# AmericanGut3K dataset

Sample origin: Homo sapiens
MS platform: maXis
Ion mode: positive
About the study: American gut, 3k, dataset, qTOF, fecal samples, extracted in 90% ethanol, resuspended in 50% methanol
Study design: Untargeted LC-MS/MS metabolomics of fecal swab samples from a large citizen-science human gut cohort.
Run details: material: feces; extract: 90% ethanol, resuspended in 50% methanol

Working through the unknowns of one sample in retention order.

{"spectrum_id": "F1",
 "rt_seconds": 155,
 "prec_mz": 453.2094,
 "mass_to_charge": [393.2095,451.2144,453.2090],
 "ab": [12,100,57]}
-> The ion is C18H38KO10+. This ion alone may not settle the call. Much of the strong signal is not assigned to this ion.

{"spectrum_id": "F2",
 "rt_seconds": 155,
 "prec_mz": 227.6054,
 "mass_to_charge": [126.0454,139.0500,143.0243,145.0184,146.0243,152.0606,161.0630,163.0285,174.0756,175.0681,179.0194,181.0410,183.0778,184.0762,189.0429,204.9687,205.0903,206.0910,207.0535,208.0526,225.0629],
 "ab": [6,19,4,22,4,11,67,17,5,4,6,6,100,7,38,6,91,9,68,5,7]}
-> No confident formula. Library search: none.

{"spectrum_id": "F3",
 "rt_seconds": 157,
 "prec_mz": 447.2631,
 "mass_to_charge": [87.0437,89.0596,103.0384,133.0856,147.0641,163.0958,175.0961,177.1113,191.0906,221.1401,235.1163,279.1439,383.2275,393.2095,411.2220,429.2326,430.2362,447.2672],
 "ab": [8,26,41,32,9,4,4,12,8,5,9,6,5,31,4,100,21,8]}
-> Fragments with one fitting formula: 133.0856 C6H13O3+, 103.0384 C4H7O3+, 89.0596 C4H9O2+, 87.0437 C4H7O2+. Commonly read as 133.0856 (polyethylene glycol unit), 89.0596 (polyethylene glycol unit), though other structures fit. No confident formula. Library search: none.

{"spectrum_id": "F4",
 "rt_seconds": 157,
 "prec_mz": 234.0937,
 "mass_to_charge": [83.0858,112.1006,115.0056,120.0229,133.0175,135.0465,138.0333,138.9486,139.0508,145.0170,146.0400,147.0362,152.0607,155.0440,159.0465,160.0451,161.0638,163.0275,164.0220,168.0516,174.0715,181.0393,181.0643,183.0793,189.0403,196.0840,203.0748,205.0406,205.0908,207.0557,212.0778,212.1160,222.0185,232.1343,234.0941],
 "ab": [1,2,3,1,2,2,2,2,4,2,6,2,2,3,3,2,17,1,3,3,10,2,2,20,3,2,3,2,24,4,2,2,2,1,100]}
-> Best ion formula, uncertain: C13H14NO3+. The selected precursor is its M+2 isotope peak.

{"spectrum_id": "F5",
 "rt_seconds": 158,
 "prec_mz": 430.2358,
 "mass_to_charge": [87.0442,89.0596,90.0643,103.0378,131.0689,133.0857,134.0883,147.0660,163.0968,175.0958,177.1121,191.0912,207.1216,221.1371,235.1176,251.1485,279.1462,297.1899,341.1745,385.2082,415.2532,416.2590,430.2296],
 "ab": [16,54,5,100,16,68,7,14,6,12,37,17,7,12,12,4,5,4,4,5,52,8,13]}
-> Fragments with one fitting formula: 163.0968 C8H11N4+, 147.0660 C7H7N4+, 133.0857 C6H13O3+, 89.0596 C4H9O2+, 87.0442 C4H7O2+. Commonly read as 133.0857 (polyethylene glycol unit), 89.0596 (polyethylene glycol unit), though other structures fit. No confident formula. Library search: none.

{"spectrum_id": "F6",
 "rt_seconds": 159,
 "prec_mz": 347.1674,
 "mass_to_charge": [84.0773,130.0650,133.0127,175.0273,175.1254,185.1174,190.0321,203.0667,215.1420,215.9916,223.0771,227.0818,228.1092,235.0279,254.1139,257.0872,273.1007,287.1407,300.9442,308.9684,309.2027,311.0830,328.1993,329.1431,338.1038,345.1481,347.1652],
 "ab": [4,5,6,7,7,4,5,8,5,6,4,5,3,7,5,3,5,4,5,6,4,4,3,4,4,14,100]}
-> The ion is C14H28NaO8+. This ion alone may not settle the call.

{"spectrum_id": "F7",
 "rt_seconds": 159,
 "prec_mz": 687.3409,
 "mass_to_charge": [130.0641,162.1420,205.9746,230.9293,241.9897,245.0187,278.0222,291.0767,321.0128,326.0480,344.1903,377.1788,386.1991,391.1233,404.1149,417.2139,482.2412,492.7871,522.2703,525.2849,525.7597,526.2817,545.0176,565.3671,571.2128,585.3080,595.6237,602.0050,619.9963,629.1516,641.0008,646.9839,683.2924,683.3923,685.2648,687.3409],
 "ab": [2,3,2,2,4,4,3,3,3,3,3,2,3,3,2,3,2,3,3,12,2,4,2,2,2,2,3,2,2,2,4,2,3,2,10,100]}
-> Best ion formula, uncertain: C28H56NaO17+. This scan alone may not settle the call.

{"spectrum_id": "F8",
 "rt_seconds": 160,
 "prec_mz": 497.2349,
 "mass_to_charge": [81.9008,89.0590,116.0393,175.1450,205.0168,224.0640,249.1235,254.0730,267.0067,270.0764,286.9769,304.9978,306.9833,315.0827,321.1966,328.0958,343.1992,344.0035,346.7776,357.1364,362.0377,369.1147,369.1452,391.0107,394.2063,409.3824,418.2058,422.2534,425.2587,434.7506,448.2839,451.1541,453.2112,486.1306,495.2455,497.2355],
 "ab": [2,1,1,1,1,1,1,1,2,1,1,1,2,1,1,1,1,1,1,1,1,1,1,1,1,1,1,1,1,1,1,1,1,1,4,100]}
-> Fragments with one fitting formula: 89.0590 C4H9O2+. Commonly read as 89.0590 (polyethylene glycol unit), though other structures fit. No confident formula. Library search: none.

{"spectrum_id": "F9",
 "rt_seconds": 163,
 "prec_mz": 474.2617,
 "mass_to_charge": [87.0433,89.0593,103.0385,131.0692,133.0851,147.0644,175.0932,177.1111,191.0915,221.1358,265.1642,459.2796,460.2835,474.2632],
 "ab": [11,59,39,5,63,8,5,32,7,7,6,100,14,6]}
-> Fragments with one fitting formula: 147.0644 C6H11O4+, 133.0851 C6H13O3+, 131.0692 C6H11O3+, 103.0385 C4H7O3+, 89.0593 C4H9O2+, 87.0433 C4H7O2+. Commonly read as 133.0851 (polyethylene glycol unit), 89.0593 (polyethylene glycol unit), though other structures fit. No confident formula. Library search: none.

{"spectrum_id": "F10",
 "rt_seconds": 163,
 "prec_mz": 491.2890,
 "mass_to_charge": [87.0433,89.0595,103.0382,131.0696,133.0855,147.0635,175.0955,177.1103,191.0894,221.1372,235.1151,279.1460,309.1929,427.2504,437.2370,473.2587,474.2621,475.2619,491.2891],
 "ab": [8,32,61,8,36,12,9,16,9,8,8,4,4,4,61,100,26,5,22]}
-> Fragments with one fitting formula: 133.0855 C6H13O3+, 131.0696 C6H11O3+, 103.0382 C4H7O3+, 89.0595 C4H9O2+, 87.0433 C4H7O2+. Commonly read as 133.0855 (polyethylene glycol unit), 89.0595 (polyethylene glycol unit), though other structures fit. No confident formula. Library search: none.

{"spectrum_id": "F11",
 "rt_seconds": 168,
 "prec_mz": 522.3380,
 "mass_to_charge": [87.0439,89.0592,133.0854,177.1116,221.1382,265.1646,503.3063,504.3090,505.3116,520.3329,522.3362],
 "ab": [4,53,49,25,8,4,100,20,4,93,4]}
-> Fragments with one fitting formula: 133.0854 C6H13O3+, 89.0592 C4H9O2+. Commonly read as 133.0854 (polyethylene glycol unit), 89.0592 (polyethylene glycol unit), though other structures fit. No confident formula. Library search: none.

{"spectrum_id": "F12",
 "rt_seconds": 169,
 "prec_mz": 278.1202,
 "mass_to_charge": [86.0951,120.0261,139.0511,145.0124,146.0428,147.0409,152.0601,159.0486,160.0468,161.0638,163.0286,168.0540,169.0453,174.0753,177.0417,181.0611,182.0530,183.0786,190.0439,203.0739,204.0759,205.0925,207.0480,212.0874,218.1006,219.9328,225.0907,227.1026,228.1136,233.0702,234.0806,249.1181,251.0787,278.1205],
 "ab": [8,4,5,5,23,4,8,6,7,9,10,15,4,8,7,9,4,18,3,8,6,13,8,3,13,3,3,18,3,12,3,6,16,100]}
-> No confident formula. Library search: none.

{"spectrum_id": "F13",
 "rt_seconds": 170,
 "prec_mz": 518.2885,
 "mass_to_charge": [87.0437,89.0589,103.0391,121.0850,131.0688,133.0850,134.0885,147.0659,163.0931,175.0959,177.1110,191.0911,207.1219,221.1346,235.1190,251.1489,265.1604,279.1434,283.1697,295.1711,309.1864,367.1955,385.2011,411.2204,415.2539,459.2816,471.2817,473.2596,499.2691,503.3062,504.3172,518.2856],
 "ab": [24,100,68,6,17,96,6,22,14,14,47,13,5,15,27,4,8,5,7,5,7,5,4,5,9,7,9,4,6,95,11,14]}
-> Fragments with one fitting formula: 147.0659 C7H7N4+, 133.0850 C6H13O3+, 121.0850 C5H13O3+, 89.0589 C4H9O2+, 87.0437 C4H7O2+. Commonly read as 133.0850 (polyethylene glycol unit), 89.0589 (polyethylene glycol unit), though other structures fit. No confident formula. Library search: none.

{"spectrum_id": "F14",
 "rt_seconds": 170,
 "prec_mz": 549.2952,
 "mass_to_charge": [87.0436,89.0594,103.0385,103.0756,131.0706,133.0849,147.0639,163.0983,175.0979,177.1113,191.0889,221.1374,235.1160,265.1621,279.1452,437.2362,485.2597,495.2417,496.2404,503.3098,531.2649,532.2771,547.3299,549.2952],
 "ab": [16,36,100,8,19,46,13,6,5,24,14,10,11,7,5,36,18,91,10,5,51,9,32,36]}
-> Fragments with one fitting formula: 133.0849 C6H13O3+, 103.0385 C4H7O3+, 89.0594 C4H9O2+, 87.0436 C4H7O2+. Commonly read as 133.0849 (polyethylene glycol unit), 89.0594 (polyethylene glycol unit), though other structures fit. No confident formula. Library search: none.

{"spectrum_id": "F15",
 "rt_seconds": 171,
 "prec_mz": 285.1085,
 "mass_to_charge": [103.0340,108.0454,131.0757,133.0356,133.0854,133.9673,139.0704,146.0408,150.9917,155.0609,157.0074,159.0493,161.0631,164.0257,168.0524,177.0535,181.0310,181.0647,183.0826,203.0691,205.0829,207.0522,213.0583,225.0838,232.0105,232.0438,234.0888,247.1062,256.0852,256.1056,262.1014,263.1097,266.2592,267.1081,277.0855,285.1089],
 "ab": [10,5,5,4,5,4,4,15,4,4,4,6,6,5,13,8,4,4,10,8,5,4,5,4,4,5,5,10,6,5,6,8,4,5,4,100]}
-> Best ion formula, uncertain: C15H18NaO4+. This scan alone may not settle the call.

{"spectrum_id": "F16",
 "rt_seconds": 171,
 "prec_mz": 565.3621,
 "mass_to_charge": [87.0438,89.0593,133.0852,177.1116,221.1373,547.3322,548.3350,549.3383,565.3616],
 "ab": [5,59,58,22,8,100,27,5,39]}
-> Fragments with one fitting formula: 133.0852 C6H13O3+, 89.0593 C4H9O2+, 87.0438 C4H7O2+. Commonly read as 133.0852 (polyethylene glycol unit), 89.0593 (polyethylene glycol unit), though other structures fit. No confident formula. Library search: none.
